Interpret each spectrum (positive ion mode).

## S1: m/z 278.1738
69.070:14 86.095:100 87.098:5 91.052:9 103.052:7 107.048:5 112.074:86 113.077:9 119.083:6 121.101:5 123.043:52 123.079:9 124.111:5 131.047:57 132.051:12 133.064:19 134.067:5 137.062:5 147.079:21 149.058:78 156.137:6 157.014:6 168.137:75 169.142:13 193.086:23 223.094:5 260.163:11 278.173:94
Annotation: [M+H]+ of C16H23NO3, probably O=C(CCCCc1ccc(O)c(O)c1)N1CCCCC1. Likely class: Piperidines. Confidence 0.75. It comes off at 289 s.
Candidates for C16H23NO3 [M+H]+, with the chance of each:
- O=C(CCCCc1ccc(O)c(O)c1)N1CCCCC1: 75%
- other: 25%
Peak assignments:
- 278.173: C16H24NO3+ (precursor)
- 260.163: C16H22NO2+
- 193.086: C11H13O3+
- 168.137: C10H18NO+
- 156.137: C9H18NO+
- 149.058: C9H9O2+
- 147.079: C10H11O+
- 133.064: C9H9O+
- 131.047: C9H7O+
- 124.111: C8H14N+
- 119.083: C9H11+
- 112.074: C6H10NO+
- 107.048: C7H7O+ hydroxybenzyl
- 103.052: C8H7+
- 91.052: C7H7+ benzyl/tropylium
- 86.095: C5H12N+
- 69.070: C5H9+

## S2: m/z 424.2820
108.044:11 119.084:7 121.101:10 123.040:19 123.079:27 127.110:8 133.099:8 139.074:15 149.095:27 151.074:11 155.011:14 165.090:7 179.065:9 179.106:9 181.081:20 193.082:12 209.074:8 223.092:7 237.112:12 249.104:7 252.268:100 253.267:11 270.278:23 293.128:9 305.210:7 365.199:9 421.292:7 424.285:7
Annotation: Likely formula C20H42NO6P ([M+H]+, ion C20H43NO6P+). Likely class: Glycerophospholipids. A better scan would help confirm this. Confidence 0.79. It comes off at 404 s.
Peak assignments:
- 305.210: C19H29O3+
- 270.278: C17H36NO+
- 252.268: C17H34N+
- 179.106: C11H15O2+
- 165.090: C10H13O2+
- 151.074: C9H11O2+
- 149.095: C10H13O+
- 139.074: C8H11O2+
- 133.099: C10H13+
- 127.110: C8H15O+
- 119.084: C9H11+
- 108.044: C6H6NO+

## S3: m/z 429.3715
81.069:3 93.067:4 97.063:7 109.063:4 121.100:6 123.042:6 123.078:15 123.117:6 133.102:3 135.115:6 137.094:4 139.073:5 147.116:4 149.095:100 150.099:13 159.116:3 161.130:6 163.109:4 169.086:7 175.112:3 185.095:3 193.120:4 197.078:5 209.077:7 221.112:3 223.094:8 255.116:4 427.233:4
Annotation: Tentative composition C29H49O2+. Confidence 0.79. It comes off at 446 s.
Peak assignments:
- 163.109: C11H15O+
- 161.130: C12H17+
- 149.095: C10H13O+
- 147.116: C11H15+
- 139.073: C8H11O2+
- 135.115: C10H15+
- 123.117: C9H15+
- 109.063: C7H9O+
- 97.063: C6H9O+

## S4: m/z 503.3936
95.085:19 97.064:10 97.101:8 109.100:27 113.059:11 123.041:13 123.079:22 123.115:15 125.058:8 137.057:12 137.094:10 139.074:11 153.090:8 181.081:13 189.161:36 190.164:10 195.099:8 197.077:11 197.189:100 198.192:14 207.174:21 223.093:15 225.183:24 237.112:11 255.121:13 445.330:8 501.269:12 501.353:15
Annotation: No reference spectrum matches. Tentative formulas, best first: C28H55O7+ (83% of fragment height). If right, neutral C28H54O7, [M+H]+. Under C28H55O7+: peaks explained: 225.183 C14H25O2+, 223.093 C12H15O4+, 207.174 C14H23O+, 197.189 C13H25O+, 189.161 C14H21+, 153.090 C9H13O2+, 139.074 C8H11O2+, 137.094 C9H13O+, 125.058 C7H9O2+, 123.115 C9H15+, 113.059 C6H9O2+, 109.100 C8H13+, 97.101 C7H13+, 97.064 C6H9O+, 95.085 C7H11+. It comes off at 485 s.

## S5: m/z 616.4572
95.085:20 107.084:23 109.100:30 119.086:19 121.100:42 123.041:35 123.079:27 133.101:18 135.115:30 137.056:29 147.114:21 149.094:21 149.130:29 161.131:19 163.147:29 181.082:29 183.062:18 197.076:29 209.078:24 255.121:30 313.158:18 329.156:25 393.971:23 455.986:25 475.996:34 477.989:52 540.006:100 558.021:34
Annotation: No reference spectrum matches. No confident formula. Low-mass fragments fit 163.147 C12H19+, 161.131 C12H17+, 135.115 C10H15+, 133.101 C10H13+, 109.100 C8H13+, 107.084 C8H11+, 95.085 C7H11+. It comes off at 495 s.

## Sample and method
Organism listed for the study: Homo sapiens
Acquired on: maXis
Study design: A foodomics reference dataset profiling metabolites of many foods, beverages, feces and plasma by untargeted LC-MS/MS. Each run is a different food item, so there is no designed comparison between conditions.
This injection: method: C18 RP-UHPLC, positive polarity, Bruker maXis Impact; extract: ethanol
Title: CIAO C18-LC-MS/MS Positive Polarity
Keywords: fecal, plasma, food
MassIVE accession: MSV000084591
